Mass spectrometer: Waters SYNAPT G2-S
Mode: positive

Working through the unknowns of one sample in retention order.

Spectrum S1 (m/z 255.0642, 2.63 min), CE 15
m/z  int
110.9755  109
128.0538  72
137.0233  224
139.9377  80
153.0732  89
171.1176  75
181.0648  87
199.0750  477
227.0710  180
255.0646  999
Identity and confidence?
The ion is C15H11O4+.

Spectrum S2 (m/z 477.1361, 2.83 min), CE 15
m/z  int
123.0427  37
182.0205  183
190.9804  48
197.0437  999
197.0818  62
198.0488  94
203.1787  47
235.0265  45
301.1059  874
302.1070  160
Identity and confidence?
C23H25O11+; most likely C23H24O11 as [M+H]+. No structure assigned. Estimated probability 0.75.
Assigned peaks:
301.1059 C17H17O5+
197.0818 C10H13O4+
197.0437 C9H9O5+

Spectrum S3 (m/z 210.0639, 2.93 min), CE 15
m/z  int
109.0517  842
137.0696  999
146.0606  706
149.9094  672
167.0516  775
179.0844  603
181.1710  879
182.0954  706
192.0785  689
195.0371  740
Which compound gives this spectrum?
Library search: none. Formula: undetermined.

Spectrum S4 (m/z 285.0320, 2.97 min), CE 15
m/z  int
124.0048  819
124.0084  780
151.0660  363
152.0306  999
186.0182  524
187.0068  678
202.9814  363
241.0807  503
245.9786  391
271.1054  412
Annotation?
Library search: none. Formula: undetermined.

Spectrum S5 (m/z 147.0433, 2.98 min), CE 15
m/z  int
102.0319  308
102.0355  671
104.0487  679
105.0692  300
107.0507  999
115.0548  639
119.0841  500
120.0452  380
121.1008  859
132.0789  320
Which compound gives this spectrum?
Tentative composition C9H7O2+. May be an in-source fragment. Some main peaks are unassigned, so the spectrum may be mixed.

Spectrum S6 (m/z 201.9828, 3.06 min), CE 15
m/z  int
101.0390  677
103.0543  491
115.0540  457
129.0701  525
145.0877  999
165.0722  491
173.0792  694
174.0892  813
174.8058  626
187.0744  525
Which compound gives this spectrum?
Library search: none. Formula: undetermined. The spectrum may be mixed.

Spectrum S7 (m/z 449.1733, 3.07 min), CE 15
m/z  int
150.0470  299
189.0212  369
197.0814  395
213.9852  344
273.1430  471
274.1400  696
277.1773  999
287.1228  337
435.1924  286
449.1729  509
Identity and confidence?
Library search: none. Formula: undetermined. Precursor loses C6H10O5 to 287.1228, C6H8O6 to 273.1430.

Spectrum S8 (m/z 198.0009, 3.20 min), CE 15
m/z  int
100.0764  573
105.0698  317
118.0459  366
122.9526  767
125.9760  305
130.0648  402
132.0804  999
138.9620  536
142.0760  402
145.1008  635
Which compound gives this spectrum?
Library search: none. Formula: undetermined.

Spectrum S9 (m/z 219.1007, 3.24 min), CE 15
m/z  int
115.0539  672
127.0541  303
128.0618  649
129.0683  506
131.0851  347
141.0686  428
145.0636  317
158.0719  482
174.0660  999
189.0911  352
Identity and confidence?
The ion is C13H15O3+. Estimated probability 1.00.
Assigned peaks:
189.0911 C12H13O2+ (loss of CH2O)
145.0636 C10H9O+ (loss of C3H6O2)
131.0851 C10H11+ (loss of C3H4O3)
127.0541 C10H7+ (loss of C3H8O3)
115.0539 C9H7+

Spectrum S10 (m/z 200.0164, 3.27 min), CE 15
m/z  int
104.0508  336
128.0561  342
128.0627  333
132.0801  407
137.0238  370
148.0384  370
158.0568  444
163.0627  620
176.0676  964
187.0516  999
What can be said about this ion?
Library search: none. Formula: undetermined.

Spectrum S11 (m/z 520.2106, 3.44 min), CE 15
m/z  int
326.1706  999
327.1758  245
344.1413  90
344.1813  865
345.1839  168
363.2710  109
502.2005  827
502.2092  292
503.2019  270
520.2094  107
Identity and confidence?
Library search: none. Candidate ion formulas, none certain: C25H34N3O7S+ 0.15. Precursor loses H2O to 502.2005, C6H8O6 to 344.1813.

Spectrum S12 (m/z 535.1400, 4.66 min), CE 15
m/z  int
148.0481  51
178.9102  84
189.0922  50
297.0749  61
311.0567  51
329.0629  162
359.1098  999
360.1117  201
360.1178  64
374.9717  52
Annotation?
C25H27O13+; most likely C25H26O13 as [M+H]+. No structure assigned. Likely class: Flavonoids. A better scan would help confirm this. Estimated probability 0.88.
Assigned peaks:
359.1098 C19H19O7+
311.0567 C17H11O6+
297.0749 C17H13O5+
189.0922 C12H13O2+

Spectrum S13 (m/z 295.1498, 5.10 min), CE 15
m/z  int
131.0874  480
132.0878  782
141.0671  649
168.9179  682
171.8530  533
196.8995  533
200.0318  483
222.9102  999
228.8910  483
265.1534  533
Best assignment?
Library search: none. Formula: undetermined.

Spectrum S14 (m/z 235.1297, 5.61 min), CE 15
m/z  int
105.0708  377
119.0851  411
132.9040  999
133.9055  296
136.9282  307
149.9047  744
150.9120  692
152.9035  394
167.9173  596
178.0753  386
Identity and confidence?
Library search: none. Formula: undetermined.

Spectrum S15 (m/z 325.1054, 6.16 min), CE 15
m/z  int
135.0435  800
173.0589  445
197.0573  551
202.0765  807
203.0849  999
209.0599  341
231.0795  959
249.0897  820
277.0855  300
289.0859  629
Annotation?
Tentative composition C19H17O5+. Estimated probability 0.55.
Possible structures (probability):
5% O=C1OCC2C(O)c3cc4c(cc3C(c3ccccc3)C12)OCO4 as [M+H]+
4% O=C1OCC2C1Cc1c(cc3c(c1-c1ccccc1)OCO3)C2O as [M+H]+
4% sesamin monocatechol, Oc1ccc(C2OCC3C(c4ccc5c(c4)OCO5)OCC23)cc1O as [M+H-H2O]+
87% something else
Assigned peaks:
289.0859 C19H13O3+ (loss of 2 H2O)
277.0855 C18H13O3+ (loss of CH4O2)
249.0897 C17H13O2+ (loss of C2H4O3)
231.0795 C17H11O+ (loss of C2H6O4)
209.0599 C14H9O2+
203.0849 C16H11+
173.0589 C11H9O2+
135.0435 C8H7O2+

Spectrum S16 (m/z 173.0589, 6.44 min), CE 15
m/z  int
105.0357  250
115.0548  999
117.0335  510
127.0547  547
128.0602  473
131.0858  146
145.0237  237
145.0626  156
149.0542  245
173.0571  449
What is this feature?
Tentative composition C11H9O2+. Estimated probability 0.88.
Assigned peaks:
127.0547 C10H7+ (loss of CH2O2)
117.0335 C8H5O+ (loss of C3H4O)
115.0548 C9H7+ (loss of C2H2O2)

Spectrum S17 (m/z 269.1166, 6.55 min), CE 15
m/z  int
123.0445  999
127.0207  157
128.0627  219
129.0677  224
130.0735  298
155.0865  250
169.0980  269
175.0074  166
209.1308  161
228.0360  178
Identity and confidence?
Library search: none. Formula: undetermined. Small ions: 155.0865 C12H11+.

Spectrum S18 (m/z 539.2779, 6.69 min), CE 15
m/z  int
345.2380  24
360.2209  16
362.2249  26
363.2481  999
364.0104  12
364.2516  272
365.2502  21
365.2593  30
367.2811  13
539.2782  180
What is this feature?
Tentative composition C26H44NaO10+. Estimated probability 0.73.
Assigned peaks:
539.2782 C26H44NaO10+ (precursor)
363.2481 C20H36NaO4+

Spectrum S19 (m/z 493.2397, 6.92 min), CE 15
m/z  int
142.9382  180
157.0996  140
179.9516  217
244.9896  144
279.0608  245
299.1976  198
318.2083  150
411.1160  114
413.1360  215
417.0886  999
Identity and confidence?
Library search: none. Formula: undetermined.

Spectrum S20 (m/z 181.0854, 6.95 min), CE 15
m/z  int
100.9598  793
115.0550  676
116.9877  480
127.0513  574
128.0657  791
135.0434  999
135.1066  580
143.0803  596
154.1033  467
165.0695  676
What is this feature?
Tentative composition C10H13O3+. Some main peaks are unassigned, so the spectrum may be mixed.

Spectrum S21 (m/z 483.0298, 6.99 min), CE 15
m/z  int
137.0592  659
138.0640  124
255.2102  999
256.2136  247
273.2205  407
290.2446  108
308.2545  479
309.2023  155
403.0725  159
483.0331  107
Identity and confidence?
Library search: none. Formula: undetermined. Precursor loses SO3 to 403.0725.

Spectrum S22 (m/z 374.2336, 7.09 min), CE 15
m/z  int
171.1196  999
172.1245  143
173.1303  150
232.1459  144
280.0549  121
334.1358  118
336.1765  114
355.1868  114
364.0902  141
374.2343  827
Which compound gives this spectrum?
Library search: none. Formula: undetermined.

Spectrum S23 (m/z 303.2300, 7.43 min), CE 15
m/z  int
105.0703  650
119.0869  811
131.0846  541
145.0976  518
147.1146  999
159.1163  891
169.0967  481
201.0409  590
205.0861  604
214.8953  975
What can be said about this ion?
The ion is C20H31O2+. A better scan would help confirm this. Some main peaks are unassigned, so the spectrum may be mixed.

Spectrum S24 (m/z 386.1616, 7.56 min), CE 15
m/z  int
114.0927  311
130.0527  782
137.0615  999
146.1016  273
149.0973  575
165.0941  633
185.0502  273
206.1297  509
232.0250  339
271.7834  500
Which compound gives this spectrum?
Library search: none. Formula: undetermined. Small ions: 149.0973 C10H13O+, 114.0927 C6H12NO+.

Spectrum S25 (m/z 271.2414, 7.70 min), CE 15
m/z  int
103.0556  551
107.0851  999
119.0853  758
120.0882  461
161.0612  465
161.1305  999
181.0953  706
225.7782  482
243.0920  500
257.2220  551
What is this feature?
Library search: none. Candidate ion formulas, none certain: C20H31+ 0.34.

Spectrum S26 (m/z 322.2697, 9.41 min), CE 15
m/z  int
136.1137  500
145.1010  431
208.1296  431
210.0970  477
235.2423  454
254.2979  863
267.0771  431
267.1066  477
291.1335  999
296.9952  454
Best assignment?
Tentative composition C18H37NNaO2+. This ion alone may not settle the call. Some main peaks are unassigned, so the spectrum may be mixed.

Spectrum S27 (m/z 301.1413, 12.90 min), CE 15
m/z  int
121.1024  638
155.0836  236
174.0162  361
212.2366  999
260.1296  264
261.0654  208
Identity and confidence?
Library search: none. Formula: undetermined. Small ions: 121.1024 C9H13+. The spectrum may be mixed.

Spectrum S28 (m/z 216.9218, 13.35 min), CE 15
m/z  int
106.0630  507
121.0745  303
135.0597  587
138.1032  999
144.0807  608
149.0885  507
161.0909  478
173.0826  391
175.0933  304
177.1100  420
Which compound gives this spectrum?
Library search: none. Formula: undetermined. The spectrum may be mixed.
